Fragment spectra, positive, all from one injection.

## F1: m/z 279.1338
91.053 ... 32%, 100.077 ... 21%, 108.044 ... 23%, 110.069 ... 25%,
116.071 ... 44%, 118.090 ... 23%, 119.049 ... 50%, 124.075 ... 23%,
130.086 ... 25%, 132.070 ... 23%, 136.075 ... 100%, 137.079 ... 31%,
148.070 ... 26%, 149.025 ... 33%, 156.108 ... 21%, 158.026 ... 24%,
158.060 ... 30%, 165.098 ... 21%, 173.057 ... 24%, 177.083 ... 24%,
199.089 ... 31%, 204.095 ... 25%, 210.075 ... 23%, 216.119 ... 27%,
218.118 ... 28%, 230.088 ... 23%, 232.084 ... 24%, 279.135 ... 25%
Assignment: Ion C14H19N2O4+, likely [M+H]+ of C14H18N2O4; structure open. Class: Carboxylic acids and derivatives. This scan alone may not settle the call. Estimated probability 0.83. Elutes at 0.8 min.
Peak assignments: 91.053 = C7H7+ | 108.044 = C6H6NO+ | 116.071 = C5H10NO2+ | 119.049 = C8H7O+ | 124.075 = C7H10NO+ | 130.086 = C6H12NO2+ | 136.075 = C8H10NO+ | 158.060 = C10H8NO+ | 210.075 = C10H12NO4+ (loss of C4H7N) | 218.118 = C13H16NO2+ (loss of CH3NO2) | 279.135 = precursor

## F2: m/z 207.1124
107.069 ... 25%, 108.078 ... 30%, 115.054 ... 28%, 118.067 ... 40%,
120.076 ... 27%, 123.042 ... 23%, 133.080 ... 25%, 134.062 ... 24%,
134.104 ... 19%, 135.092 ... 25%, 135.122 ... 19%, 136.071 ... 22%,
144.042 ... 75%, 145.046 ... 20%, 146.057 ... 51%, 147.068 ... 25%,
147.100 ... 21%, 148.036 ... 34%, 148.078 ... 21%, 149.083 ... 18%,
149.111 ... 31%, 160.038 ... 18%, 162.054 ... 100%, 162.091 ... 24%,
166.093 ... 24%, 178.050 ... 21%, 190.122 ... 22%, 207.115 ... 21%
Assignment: Ion C11H15N2O2+, likely [M+H]+ of C11H14N2O2; structure open. Much of the strong signal is not assigned to this ion. Elutes at 0.8 min.

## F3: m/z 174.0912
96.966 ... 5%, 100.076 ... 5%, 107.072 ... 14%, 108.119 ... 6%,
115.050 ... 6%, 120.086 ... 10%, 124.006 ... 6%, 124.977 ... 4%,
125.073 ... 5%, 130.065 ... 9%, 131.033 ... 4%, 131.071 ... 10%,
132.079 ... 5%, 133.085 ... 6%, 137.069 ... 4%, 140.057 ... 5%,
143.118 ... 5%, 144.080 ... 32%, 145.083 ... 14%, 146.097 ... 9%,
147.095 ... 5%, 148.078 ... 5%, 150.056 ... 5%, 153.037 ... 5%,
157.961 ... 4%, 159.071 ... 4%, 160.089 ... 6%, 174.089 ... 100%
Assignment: Ion C11H12NO+, likely [M+H]+ of C11H11NO; structure open. Elutes at 0.7 min.

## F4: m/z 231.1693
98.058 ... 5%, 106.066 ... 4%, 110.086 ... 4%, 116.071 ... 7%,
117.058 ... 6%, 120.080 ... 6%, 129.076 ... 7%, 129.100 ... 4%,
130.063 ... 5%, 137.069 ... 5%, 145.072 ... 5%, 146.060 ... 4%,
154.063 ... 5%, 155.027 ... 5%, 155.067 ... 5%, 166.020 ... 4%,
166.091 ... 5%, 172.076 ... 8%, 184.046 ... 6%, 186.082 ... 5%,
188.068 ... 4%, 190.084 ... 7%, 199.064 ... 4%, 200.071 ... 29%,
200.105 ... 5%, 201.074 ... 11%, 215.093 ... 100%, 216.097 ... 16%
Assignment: Ion formula probably C11H23N2O3+. This scan alone may not settle the call. Much of the strong signal is not assigned to this ion. Elutes at 0.7 min.

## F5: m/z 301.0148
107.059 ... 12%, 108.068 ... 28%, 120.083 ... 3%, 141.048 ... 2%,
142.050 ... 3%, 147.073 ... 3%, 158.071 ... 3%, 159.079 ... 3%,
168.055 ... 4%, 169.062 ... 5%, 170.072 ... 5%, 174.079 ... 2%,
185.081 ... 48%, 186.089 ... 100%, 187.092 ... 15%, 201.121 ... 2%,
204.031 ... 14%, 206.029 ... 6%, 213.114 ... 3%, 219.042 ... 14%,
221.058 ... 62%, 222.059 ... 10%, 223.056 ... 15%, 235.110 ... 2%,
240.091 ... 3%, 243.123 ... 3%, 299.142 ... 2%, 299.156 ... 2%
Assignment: Formula candidates: C10H10ClN4O3S+ (65% of fragment height). Neutral losses: SO3 to 221.058. Elutes at 0.8 min.

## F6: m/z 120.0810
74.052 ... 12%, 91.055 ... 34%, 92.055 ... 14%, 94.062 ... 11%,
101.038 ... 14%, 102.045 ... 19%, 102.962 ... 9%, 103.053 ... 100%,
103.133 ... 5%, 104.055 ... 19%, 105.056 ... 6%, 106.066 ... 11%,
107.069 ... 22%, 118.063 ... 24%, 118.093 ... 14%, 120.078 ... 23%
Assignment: Composition C8H10N+; not identified further. This scan alone may not settle the call. Elutes at 0.6 min.

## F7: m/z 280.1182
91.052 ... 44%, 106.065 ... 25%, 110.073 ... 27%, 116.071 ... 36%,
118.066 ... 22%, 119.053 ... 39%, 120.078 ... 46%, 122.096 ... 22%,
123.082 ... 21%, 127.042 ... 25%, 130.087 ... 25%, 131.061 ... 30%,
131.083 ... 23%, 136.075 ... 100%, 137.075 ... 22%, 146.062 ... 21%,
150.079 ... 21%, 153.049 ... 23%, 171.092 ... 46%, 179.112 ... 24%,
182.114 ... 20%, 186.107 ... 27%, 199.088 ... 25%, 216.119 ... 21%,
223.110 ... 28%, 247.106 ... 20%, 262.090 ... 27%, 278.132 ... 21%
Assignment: Ion formula probably C14H18NO5+. This scan alone may not settle the call. Much of the strong signal is not assigned to this ion. Elutes at 0.8 min.

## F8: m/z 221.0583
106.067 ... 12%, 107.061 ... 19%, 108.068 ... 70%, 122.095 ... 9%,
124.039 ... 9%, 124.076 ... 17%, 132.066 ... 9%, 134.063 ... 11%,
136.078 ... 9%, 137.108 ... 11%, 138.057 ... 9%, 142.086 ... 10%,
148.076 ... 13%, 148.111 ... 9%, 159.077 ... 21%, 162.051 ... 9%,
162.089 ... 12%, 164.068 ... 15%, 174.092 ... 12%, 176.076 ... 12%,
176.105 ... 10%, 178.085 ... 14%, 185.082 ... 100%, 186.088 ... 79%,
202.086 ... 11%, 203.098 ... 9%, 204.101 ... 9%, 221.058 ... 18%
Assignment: Ion C10H10ClN4+, likely [M+H]+ of C10H9ClN4; structure open. Estimated probability 0.81. Elutes at 0.6 min.
Candidates for C10H9ClN4 [M+H]+, with the chance of each: Cc1cc2cc3n(c2nn1)N=C(Cl)CC3 (0.14) | not listed (0.86)
Peak assignments: 107.061 = C6H7N2+ | 185.082 = C10H9N4+ (loss of HCl) | 221.058 = precursor

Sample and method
Organisms in the study include: Homo sapiens, Rattus norvegicus
MS platform: maXis
Preparation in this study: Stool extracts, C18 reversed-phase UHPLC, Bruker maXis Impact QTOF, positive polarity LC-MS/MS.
Material: stool
Method: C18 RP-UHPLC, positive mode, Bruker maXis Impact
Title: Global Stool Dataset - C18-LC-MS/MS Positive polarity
